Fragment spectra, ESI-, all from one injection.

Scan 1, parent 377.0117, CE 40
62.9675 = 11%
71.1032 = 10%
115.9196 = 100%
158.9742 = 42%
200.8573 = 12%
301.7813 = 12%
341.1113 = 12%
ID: Reads as inorganic or metal-containing ion. Confidence 0.65. The spectrum may be mixed. RT 762 s.

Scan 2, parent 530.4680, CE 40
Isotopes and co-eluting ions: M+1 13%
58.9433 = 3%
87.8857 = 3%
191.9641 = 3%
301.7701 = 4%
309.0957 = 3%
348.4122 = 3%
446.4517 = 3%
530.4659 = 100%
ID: Best ion formula, uncertain: C35H61O3-. The selected precursor is its M+1 isotope peak. RT 738 s.

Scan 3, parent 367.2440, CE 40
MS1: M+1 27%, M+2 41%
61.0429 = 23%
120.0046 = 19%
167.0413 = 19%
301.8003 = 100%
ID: Best ion formula, uncertain: C19H40ClO2S-. This ion alone may not settle the call. RT 717 s.

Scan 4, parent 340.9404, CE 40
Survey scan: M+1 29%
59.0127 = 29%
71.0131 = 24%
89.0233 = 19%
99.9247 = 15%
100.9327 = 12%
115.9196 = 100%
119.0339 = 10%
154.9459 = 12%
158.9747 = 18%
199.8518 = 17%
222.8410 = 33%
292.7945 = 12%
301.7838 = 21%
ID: Reads as inorganic or metal-containing ion. Confidence 0.65. RT 762 s.

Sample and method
Instrument: Thermo Q Exactive HF hybrid Orbitrap
Sample: run type: blank
Data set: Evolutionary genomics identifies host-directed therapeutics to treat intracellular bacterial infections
